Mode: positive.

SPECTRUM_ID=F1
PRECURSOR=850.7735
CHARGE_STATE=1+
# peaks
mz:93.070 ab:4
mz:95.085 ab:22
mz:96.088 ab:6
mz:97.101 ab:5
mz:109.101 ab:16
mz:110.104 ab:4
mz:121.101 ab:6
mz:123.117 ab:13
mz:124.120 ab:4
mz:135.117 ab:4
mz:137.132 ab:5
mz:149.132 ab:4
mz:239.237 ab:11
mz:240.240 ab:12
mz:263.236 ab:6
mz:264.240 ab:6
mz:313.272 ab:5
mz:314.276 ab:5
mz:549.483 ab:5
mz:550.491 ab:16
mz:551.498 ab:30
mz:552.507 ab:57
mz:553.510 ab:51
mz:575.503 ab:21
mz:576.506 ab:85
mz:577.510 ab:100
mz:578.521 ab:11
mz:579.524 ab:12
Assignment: Ion formula C53H102NO6+; adduct and structure open. The selected precursor is its M+2 isotope peak. tR 1658 s.

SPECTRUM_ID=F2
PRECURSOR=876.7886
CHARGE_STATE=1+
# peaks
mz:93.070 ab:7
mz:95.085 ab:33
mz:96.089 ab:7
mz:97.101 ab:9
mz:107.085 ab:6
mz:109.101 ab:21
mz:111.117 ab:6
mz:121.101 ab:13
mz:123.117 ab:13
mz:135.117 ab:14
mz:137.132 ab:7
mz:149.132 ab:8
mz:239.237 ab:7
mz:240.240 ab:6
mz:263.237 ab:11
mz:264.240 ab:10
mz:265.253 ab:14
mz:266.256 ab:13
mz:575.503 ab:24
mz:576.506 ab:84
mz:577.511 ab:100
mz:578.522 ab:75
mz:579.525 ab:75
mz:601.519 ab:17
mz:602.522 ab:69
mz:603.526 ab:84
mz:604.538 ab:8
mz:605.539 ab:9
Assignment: Ion formula C55H104NO6+; adduct and structure open. The selected precursor is its M+2 isotope peak. tR 1651 s.

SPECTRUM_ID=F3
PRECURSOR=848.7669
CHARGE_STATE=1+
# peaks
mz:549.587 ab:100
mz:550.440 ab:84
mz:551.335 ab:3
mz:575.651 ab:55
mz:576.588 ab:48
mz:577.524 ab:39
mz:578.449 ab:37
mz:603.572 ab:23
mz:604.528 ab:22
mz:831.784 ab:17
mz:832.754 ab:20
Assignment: Tentative composition C53H102NO6+. tR 1647 s.

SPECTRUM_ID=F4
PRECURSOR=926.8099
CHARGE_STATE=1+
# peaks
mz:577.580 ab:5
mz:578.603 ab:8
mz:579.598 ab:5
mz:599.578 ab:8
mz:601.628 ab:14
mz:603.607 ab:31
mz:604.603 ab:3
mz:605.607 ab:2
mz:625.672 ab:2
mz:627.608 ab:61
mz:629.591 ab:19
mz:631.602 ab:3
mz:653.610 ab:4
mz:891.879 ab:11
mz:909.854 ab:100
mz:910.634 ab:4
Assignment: Ion formula C59H108NO6+; adduct and structure open. A better scan would help confirm this. tR 1659 s.

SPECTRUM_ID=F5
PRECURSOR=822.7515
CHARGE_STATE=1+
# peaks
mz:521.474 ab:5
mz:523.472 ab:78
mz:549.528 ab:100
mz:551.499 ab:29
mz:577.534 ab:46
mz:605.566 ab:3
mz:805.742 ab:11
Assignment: Tentative composition C51H100NO6+. tR 1656 s.

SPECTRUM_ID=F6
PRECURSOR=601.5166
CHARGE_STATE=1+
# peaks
mz:91.054 ab:6 "C7H7+"
mz:93.070 ab:20 "C7H9+"
mz:95.085 ab:75 "C7H11+"
mz:97.101 ab:24 "C7H13+"
mz:107.085 ab:19 "C8H11+"
mz:109.101 ab:51 "C8H13+"
mz:111.117 ab:12 "C8H15+"
mz:119.086 ab:7 "C9H11+"
mz:121.101 ab:43 "C9H13+"
mz:123.117 ab:29 "C9H15+"
mz:133.101 ab:12 "C10H13+"
mz:135.117 ab:41 "C10H15+"
mz:137.133 ab:15 "C10H17+"
mz:147.117 ab:10 "C11H15+"
mz:149.133 ab:23 "C11H17+"
mz:151.148 ab:10 "C11H19+"
mz:153.127 ab:7 "C10H17O+"
mz:161.133 ab:11 "C12H17+"
mz:163.148 ab:14 "C12H19+"
mz:165.164 ab:6 "C12H21+"
mz:175.148 ab:9 "C13H19+"
mz:245.227 ab:10 "C18H29+"
mz:247.242 ab:13 "C18H31+"
mz:263.237 ab:28 "C18H31O+"
mz:265.253 ab:24 "C18H33O+"
mz:527.483 ab:6 "C36H63O2+ (loss of C3H6O2)"
mz:545.493 ab:11 "C36H65O3+ (loss of C3H4O)"
mz:601.519 ab:100 "C39H69O4+ precursor"
Assignment: Likely formula C39H70O5 ([M+H-H2O]+, ion C39H69O4+). Estimated probability 0.85. tR 1653 s.

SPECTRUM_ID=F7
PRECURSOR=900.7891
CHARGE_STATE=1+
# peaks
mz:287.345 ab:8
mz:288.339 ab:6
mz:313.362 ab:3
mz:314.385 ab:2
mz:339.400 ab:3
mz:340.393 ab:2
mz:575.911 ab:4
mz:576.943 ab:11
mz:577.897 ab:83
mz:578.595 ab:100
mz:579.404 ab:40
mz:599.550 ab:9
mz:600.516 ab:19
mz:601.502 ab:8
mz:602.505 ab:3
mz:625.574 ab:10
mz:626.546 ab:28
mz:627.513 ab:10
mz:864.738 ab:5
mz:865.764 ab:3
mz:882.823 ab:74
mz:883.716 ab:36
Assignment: Ion formula C57H104NO6+; adduct and structure open. The selected precursor is its M+2 isotope peak. tR 1645 s.

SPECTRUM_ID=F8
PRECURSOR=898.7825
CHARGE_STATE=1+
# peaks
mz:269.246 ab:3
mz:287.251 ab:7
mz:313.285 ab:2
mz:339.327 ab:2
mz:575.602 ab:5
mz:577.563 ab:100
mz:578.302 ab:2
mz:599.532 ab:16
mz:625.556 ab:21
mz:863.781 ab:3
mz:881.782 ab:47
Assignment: Tentative composition C57H104NO6+. tR 1647 s.

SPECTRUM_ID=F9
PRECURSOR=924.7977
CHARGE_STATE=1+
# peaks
mz:269.263 ab:4
mz:287.267 ab:7
mz:339.323 ab:2
mz:341.313 ab:4
mz:577.526 ab:6
mz:601.608 ab:3
mz:603.552 ab:100
mz:605.511 ab:4
mz:623.510 ab:20 "C37H69NO6+•"
mz:625.540 ab:18 "C38H73O6+"
mz:627.555 ab:16 "C38H75O6+"
mz:651.566 ab:5
mz:889.778 ab:7
mz:907.802 ab:73 "C59H105NO5+•"
Assignment: Ion formula C59H106NO6+; adduct and structure open. Estimated probability 0.90. tR 1649 s.

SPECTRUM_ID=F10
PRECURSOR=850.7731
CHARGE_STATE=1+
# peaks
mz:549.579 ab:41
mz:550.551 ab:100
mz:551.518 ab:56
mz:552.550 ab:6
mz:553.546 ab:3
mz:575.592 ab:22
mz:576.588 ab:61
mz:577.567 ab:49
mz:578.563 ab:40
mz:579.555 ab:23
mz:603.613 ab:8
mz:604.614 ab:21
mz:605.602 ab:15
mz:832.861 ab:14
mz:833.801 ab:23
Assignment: Tentative composition C53H102NO6+. The selected precursor is its M+2 isotope peak. tR 1650 s.

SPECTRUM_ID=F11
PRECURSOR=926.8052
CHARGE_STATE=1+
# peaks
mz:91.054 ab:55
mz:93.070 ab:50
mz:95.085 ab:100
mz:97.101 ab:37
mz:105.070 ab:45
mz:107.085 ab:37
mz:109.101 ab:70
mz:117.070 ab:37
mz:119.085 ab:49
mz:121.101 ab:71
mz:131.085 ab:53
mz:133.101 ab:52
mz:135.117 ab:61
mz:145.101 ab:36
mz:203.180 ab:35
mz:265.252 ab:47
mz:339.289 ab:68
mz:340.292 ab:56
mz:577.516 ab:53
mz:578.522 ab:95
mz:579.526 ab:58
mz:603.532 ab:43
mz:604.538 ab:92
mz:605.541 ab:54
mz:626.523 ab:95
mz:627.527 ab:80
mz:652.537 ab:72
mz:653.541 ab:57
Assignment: Tentative composition C59H106NO6+. tR 1643 s.

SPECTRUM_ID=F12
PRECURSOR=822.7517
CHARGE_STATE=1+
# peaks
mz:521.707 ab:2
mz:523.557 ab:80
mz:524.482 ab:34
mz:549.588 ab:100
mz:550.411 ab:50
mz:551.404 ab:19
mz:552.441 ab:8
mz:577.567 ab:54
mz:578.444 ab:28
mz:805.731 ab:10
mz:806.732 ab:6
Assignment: Tentative composition C51H100NO6+. A better scan would help confirm this. tR 1648 s.

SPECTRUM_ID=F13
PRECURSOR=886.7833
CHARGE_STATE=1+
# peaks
mz:563.515 ab:5
mz:573.488 ab:2
mz:575.510 ab:4
mz:587.546 ab:26
mz:589.527 ab:48
mz:591.571 ab:22 "C39H75O3+"
mz:599.528 ab:39 "C39H69NO3+•"
mz:601.529 ab:19
mz:603.548 ab:4
mz:606.663 ab:5
mz:613.587 ab:7
mz:615.516 ab:2
mz:627.536 ab:2
mz:851.779 ab:12
mz:869.743 ab:100
Assignment: Ion formula C56H104NO6+; adduct and structure open. Class: Glycerolipids. A better scan would help confirm this. Estimated probability 0.98. tR 1648 s.

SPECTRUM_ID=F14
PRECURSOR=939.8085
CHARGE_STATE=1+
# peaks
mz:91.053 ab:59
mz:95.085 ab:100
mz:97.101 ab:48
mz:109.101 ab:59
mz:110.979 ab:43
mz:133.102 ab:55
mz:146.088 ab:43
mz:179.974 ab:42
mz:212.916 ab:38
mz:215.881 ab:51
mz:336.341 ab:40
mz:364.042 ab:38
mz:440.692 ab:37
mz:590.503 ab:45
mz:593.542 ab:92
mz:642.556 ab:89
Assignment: Tentative composition C59H107N2O6+. This ion alone may not settle the call. tR 1646 s.

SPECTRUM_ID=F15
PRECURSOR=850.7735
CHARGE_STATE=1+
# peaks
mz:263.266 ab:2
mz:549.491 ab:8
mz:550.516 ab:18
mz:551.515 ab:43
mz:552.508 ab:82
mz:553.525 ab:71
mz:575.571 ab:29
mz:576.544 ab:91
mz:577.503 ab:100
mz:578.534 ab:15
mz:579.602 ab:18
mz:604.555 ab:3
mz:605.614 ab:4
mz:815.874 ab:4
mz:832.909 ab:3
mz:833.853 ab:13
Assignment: Tentative composition C53H102NO6+. The selected precursor is its M+2 isotope peak. tR 1658 s.

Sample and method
Organism or sample type: Homo sapiens
This injection: material: plasma; method: LC-MS positive mode, Orbitrap Velos, CSH column; extract: modified Folch chloroform/methanol
Data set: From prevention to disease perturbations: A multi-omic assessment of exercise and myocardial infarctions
